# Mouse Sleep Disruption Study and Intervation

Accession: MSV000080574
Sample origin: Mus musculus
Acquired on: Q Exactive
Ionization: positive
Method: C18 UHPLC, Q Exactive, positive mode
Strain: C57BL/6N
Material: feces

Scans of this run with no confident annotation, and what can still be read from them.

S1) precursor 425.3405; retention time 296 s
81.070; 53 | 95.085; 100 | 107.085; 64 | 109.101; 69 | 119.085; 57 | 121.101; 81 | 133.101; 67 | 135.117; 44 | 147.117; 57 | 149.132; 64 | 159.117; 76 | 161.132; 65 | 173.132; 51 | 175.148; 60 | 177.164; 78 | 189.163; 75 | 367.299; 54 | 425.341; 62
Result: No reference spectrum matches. No formula scored well. Fragments with one fitting formula: 173.132 C13H17+, 161.132 C12H17+, 159.117 C12H15+, 149.132 C11H17+, 147.117 C11H15+, 135.117 C10H15+, 133.101 C10H13+, 121.101 C9H13+, 119.085 C9H11+, 109.101 C8H13+, 107.085 C8H11+, 95.085 C7H11+, 81.070 C6H9+.

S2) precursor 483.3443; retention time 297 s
57.070; 2 C4H9+ | 69.070; 1 C5H9+ | 71.086; 2 C5H11+ | 81.070; 3 C6H9+ | 88.039; 8 | 90.055; 2 | 95.086; 3 C7H11+ | 97.101; 2 C7H13+ | 98.984; 1 | 106.050; 4 | 109.101; 2 C8H13+ | 149.096; 2 C10H13O+ | 155.010; 5 | 299.257; 16 C18H35O3+ | 379.224; 2 | 437.263; 6 | 438.265; 2 | 483.346; 100 precursor
Result: C29H48NaO4+; most likely C29H48O4 as [M+Na]+. No structure assigned. This ion alone may not settle the call.

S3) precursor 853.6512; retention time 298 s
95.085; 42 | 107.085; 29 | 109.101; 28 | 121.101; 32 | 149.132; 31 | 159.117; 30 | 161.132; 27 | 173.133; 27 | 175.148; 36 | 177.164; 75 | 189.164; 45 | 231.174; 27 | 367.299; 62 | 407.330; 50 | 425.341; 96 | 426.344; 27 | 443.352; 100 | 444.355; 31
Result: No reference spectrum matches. No formula scored well. Fragments with one fitting formula: 173.133 C13H17+, 161.132 C12H17+, 159.117 C12H15+, 149.132 C11H17+, 121.101 C9H13+, 109.101 C8H13+, 107.085 C8H11+, 95.085 C7H11+.

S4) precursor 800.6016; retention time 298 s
84.081; 4 | 169.025; 3 | 213.163; 5 C16H21+ | 319.241; 6 C24H31+ | 337.252; 36 C24H33O+ | 338.255; 9 | 355.263; 100 C24H35O2+ | 356.266; 26 | 357.278; 21 C24H37O2+ | 358.281; 4 | 373.273; 56 C24H37O3+ | 374.276; 16 | 408.310; 58 C24H42NO4+ | 409.312; 17
Result: Tentative composition C48H82NO8+. This ion alone may not settle the call.

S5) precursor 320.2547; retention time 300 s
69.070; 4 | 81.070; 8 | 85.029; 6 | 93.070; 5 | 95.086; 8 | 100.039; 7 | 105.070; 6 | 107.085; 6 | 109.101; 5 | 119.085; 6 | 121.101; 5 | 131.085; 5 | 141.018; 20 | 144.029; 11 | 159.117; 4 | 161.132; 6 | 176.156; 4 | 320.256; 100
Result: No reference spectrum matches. No formula scored well. Fragments with one fitting formula: 119.085 C9H11+, 109.101 C8H13+, 107.085 C8H11+, 105.070 C8H9+, 100.039 C4H6NO2+, 95.086 C7H11+, 93.070 C7H9+, 85.029 C4H5O2+, 81.070 C6H9+, 69.070 C5H9+.

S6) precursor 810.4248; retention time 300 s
81.070; 29 C6H9+ | 95.085; 58 C7H11+ | 107.085; 24 C8H11+ | 109.101; 47 C8H13+ | 121.101; 39 C9H13+ | 123.117; 33 C9H15+ | 135.117; 26 C10H15+ | 149.132; 49 C11H17+ | 189.164; 46 C14H21+ | 191.179; 100 C14H23+ | 201.163; 80 C15H21+ | 203.179; 78 C15H23+ | 205.195; 93 C15H25+ | 215.180; 23 C16H23+ | 247.169; 46 C16H23O2+ | 261.184; 27 C17H25O2+ | 416.285; 35 | 439.357; 67 C30H47O2+
Result: C41H64NO15+; most likely C41H60O15 as [M+NH4]+. No structure assigned.
Possible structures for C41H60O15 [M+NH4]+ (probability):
0.19 Betavulgaroside II, CC1(C)CCC2(C(=O)O)CCC3(C)C(=CCC4C5(C)CCC(OC6OC(C(=O)O)C7OC(O)(C(=O)O)C(OCC(=O)O)OC7C6O)C(C)(C)C5CCC43C)C2C1
0.04 CC1(C)CCC2(C(=O)OC3OC(C(=O)O)C(O)C(O)C3O)CCC3(C)C(=CCC4C5(C)CCC(OC6OC(C(=O)O)C(=O)OC6O)C(C)(C)C5CCC43C)C2C1 (in silico)
0.77 something else

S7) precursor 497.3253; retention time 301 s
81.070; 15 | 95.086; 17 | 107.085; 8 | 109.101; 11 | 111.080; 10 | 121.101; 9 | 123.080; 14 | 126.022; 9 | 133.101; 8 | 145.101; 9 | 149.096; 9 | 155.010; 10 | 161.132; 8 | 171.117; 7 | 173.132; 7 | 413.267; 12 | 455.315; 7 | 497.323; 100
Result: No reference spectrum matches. No formula scored well. Neutral losses: C2H2O to 455.315. Fragments with one fitting formula: 171.117 C13H15+, 161.132 C12H17+, 145.101 C11H13+, 133.101 C10H13+, 121.101 C9H13+, 109.101 C8H13+, 107.085 C8H11+, 95.086 C7H11+, 81.070 C6H9+.

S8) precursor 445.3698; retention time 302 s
81.070; 14 C6H9+ | 95.085; 23 C7H11+ | 107.085; 14 C8H11+ | 109.101; 19 C8H13+ | 119.085; 15 C9H11+ | 121.101; 13 C9H13+ | 123.117; 11 C9H15+ | 133.101; 12 C10H13+ | 135.080; 10 C9H11O+ | 149.096; 100 C10H13O+ | 149.133; 11 C11H17+ | 150.099; 10 | 159.117; 11 C12H15+ | 161.132; 16 C12H17+ | 175.148; 10 C13H19+ | 177.164; 10 C13H21+ | 201.163; 12 C15H21+ | 219.174; 14 C15H23O+
Result: Tentative composition C29H49O3+. This ion alone may not settle the call.

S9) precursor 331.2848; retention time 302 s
55.055; 32 C4H7+ | 67.055; 35 C5H7+ | 69.070; 92 C5H9+ | 81.070; 73 C6H9+ | 83.086; 86 C6H11+ | 91.054; 41 C7H7+ | 95.085; 86 C7H11+ | 97.101; 100 C7H13+ | 109.101; 62 C8H13+ | 111.117; 43 C8H15+ | 121.101; 51 C9H13+ | 133.101; 32 C10H13+ | 135.117; 40 C10H15+ | 149.060; 60 | 149.132; 42 C11H17+ | 245.226; 45 C18H29+ (CH10O4 lost) | 263.236; 56 C18H31O+ (CH8O3 lost) | 295.226; 49
Result: [M+H]+ of C19H38O4; a weak lead is methyl 10,18-dihydroxyoctadecanoate, COC(=O)CCCCCCCCC(O)CCCCCCCCO or something close to it. Likely class: Fatty Acyls.
Possible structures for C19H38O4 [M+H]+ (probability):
0.18 methyl 9,18-dihydroxyoctadecanoate, COC(=O)CCCCCCCC(O)CCCCCCCCCO
0.16 methyl 10,18-dihydroxyoctadecanoate, COC(=O)CCCCCCCCC(O)CCCCCCCCO
0.04 methyl 9,10-dihydroxyoctadecanoate, CCCCCCCCC(O)C(O)CCCCCCCC(=O)OC
0.62 something else

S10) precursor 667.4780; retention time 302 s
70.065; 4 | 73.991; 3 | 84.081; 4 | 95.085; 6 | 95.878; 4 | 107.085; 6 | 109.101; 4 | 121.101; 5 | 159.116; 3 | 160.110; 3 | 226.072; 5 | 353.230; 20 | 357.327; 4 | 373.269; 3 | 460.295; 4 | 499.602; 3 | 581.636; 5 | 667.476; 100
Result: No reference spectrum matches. No formula scored well. Fragments with one fitting formula: 159.116 C12H15+, 121.101 C9H13+, 109.101 C8H13+, 107.085 C8H11+, 95.085 C7H11+, 84.081 C5H10N+, 70.065 C4H8N+.

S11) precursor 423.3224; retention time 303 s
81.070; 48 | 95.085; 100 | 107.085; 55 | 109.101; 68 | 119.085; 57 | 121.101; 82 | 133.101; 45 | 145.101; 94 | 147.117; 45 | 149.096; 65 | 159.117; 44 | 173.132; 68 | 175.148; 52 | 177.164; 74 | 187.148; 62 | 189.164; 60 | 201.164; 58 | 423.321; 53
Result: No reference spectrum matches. Candidate ion formulas, none certain: C29H43O2+, score 0.26; C24H43N2O4+, score 0.25; C22H48O5P+, score 0.08. Fragments with one fitting formula: 173.132 C13H17+, 159.117 C12H15+, 147.117 C11H15+, 145.101 C11H13+, 133.101 C10H13+, 121.101 C9H13+, 119.085 C9H11+, 109.101 C8H13+, 107.085 C8H11+, 95.085 C7H11+, 81.070 C6H9+.

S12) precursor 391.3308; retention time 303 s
57.070; 10 C4H9+ | 71.086; 12 C5H11+ | 72.081; 19 C4H10N+ | 79.054; 8 C6H7+ | 81.070; 9 C6H9+ | 93.070; 14 C7H9+ | 95.085; 15 C7H11+ | 107.085; 12 C8H11+ | 114.091; 99 C6H12NO+ | 121.101; 13 C9H13+ | 131.118; 100 C6H15N2O+ | 135.117; 9 C10H15+ | 149.023; 62 | 149.096; 8 C10H13O+ | 177.164; 7 C13H21+ | 261.221; 19 C18H29O+ | 332.294; 11 C22H38NO+ (C2H5NO lost) | 391.333; 29 precursor
Result: C24H43N2O2+; most likely C24H42N2O2 as [M+H]+. No structure assigned.

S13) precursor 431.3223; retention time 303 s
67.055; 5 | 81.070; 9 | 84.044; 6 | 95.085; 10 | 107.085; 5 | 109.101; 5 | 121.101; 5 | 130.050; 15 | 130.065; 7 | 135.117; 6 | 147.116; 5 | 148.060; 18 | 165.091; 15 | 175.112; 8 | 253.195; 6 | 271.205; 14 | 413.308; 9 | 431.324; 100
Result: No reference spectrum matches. No formula scored well. Fragments with one fitting formula: 147.116 C11H15+, 135.117 C10H15+, 130.065 C9H8N+, 130.050 C5H8NO3+, 121.101 C9H13+, 109.101 C8H13+, 107.085 C8H11+, 95.085 C7H11+, 84.044 C4H6NO+, 81.070 C6H9+, 67.055 C5H7+.

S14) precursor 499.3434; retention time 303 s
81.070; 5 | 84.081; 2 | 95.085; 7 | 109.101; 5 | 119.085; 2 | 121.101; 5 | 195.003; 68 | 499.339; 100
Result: Tentative composition C31H47O5+. A better scan would help confirm this.

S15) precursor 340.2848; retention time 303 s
55.055; 6 C4H7+ | 62.060; 100 C2H8NO+ | 67.055; 10 C5H7+ | 69.070; 8 C5H9+ | 71.086; 7 C5H11+ | 81.070; 15 C6H9+ | 83.086; 7 C6H11+ | 93.070; 7 C7H9+ | 95.085; 17 C7H11+ | 99.081; 5 C6H11O+ | 107.086; 10 C8H11+ | 109.101; 12 C8H13+ | 121.101; 8 C9H13+ | 135.117; 8 C10H15+ | 196.133; 6 C11H18NO2+ | 322.274; 47 C20H36NO2+ (H2O lost) | 323.277; 7 | 340.289; 18
Result: C20H38NO3+; most likely C20H37NO3 as [M+H]+. No structure assigned.

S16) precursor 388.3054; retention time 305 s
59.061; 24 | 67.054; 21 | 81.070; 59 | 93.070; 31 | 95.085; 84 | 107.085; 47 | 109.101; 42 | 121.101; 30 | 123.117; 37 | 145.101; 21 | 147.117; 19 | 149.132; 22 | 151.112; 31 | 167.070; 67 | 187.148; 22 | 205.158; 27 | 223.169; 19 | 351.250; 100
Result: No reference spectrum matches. Candidate ion formulas, none certain: C21H42NO5+, score 0.50. Fragments with one fitting formula: 149.132 C11H17+, 147.117 C11H15+, 145.101 C11H13+, 123.117 C9H15+, 121.101 C9H13+, 109.101 C8H13+, 107.085 C8H11+, 95.085 C7H11+, 93.070 C7H9+, 81.070 C6H9+, 67.054 C5H7+, 59.061 C2H7N2+.

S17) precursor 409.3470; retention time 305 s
72.081; 32 | 81.070; 37 C6H9+ | 95.085; 62 C7H11+ | 107.085; 41 C8H11+ | 109.101; 55 C8H13+ | 113.000; 26 | 114.091; 93 | 119.085; 27 C9H11+ | 121.101; 40 C9H13+ | 131.118; 100 | 133.101; 23 C10H13+ | 135.080; 49 C9H11O+ | 135.117; 32 C10H15+ | 149.133; 27 C11H17+ | 159.117; 28 C12H15+ | 169.026; 39 | 201.163; 28 C15H21+ | 409.344; 77 precursor
Result: Ion formula C29H45O+; adduct and structure open. A better scan would help confirm this.

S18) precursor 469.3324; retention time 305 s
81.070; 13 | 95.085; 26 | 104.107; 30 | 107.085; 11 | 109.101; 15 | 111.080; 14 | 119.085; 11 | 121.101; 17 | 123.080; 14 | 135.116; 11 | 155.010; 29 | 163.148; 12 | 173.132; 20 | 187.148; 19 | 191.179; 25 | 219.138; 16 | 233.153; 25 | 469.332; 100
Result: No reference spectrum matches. No formula scored well. Fragments with one fitting formula: 173.132 C13H17+, 163.148 C12H19+, 135.116 C10H15+, 121.101 C9H13+, 119.085 C9H11+, 109.101 C8H13+, 107.085 C8H11+, 104.107 C5H14NO+, 95.085 C7H11+, 81.070 C6H9+.

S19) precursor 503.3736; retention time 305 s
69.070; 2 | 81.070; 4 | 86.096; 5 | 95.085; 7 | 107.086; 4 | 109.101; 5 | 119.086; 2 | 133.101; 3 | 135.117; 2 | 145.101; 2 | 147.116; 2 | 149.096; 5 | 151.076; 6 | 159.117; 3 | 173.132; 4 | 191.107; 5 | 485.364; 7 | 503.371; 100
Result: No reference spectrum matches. No formula scored well. Neutral losses: H2O to 485.364. Fragments with one fitting formula: 173.132 C13H17+, 159.117 C12H15+, 147.116 C11H15+, 145.101 C11H13+, 135.117 C10H15+, 133.101 C10H13+, 119.086 C9H11+, 109.101 C8H13+, 107.086 C8H11+, 95.085 C7H11+, 86.096 C5H12N+, 81.070 C6H9+, 69.070 C5H9+.

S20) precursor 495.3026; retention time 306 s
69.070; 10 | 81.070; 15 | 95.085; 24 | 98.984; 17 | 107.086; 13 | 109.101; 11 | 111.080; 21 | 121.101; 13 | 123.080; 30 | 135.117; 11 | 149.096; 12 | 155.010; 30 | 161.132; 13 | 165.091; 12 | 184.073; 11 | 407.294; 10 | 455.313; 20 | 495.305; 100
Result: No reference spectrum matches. No formula scored well. Fragments with one fitting formula: 161.132 C12H17+, 135.117 C10H15+, 121.101 C9H13+, 109.101 C8H13+, 107.086 C8H11+, 95.085 C7H11+, 81.070 C6H9+, 69.070 C5H9+.

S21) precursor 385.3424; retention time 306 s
62.060; 8 C2H8NO+ | 79.054; 7 C6H7+ | 81.070; 19 C6H9+ | 84.081; 100 C5H10N+ | 85.028; 9 C4H5O2+ | 93.070; 10 C7H9+ | 95.085; 18 C7H11+ | 109.101; 13 C8H13+ | 121.101; 11 C9H13+ | 130.086; 11 | 135.117; 7 C10H15+ | 161.132; 7 C12H17+ | 171.080; 7 | 185.096; 11 | 255.174; 11 | 317.206; 10 | 322.310; 7 C21H40NO+ (CH5NO2 lost) | 385.343; 20 precursor
Result: C22H45N2O3+; most likely C22H44N2O3 as [M+H]+. No structure assigned.
Possible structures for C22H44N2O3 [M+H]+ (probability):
0.14 2-amino-6-(hexadecanoylamino)hexanoic acid, CCCCCCCCCCCCCCCC(=O)NCCCCC(N)C(=O)O
0.86 something else

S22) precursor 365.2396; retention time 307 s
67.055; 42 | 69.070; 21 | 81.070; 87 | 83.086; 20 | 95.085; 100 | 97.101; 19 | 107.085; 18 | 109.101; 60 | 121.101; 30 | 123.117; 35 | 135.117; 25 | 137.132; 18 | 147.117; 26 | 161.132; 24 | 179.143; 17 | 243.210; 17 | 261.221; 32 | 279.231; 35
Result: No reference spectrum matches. No formula scored well. Fragments with one fitting formula: 161.132 C12H17+, 147.117 C11H15+, 137.132 C10H17+, 135.117 C10H15+, 123.117 C9H15+, 121.101 C9H13+, 109.101 C8H13+, 107.085 C8H11+, 97.101 C7H13+, 95.085 C7H11+, 83.086 C6H11+, 81.070 C6H9+, 69.070 C5H9+, 67.055 C5H7+.

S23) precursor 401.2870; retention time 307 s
59.061; 2 | 69.070; 1 | 81.070; 3 C6H9+ | 95.085; 3 C7H11+ | 107.085; 2 C8H11+ | 109.101; 2 C8H13+ | 115.036; 38 C3H8NaO3+ | 116.040; 1 | 120.065; 3 | 121.101; 2 C9H13+ | 145.061; 3 | 149.132; 2 C11H17+ | 151.075; 1 | 159.076; 2 | 163.148; 2 C12H19+ | 297.298; 3 | 309.239; 2 C17H34NaO3+ (C3H8O3 lost) | 401.287; 100 precursor
Result: C20H42NaO6+; most likely C20H42O6 as [M+Na]+. No structure assigned.

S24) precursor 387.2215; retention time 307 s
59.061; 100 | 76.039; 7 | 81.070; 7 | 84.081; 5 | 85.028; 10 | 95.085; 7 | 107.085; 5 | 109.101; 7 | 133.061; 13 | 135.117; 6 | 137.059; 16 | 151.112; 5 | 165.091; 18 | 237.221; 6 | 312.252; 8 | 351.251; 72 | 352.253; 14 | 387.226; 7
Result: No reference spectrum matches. No formula scored well. Fragments with one fitting formula: 135.117 C10H15+, 109.101 C8H13+, 107.085 C8H11+, 95.085 C7H11+, 85.028 C4H5O2+, 84.081 C5H10N+, 81.070 C6H9+, 76.039 C2H6NO2+, 59.061 C2H7N2+.

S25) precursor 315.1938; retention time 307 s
57.070; 10 C4H9+ | 67.055; 10 C5H7+ | 69.070; 21 C5H9+ | 76.039; 100 | 81.070; 18 C6H9+ | 83.086; 20 C6H11+ | 95.085; 17 C7H11+ | 97.101; 10 C7H13+ | 109.101; 13 C8H13+ | 121.101; 19 C9H13+ | 135.117; 13 C10H15+ | 149.060; 48 C9H9O2+ | 149.133; 10 C11H17+ | 187.111; 83 C13H15O+ | 188.115; 11 | 205.195; 12 | 298.237; 17 | 315.194; 75 precursor
Result: Ion formula C20H27O3+; adduct and structure open.
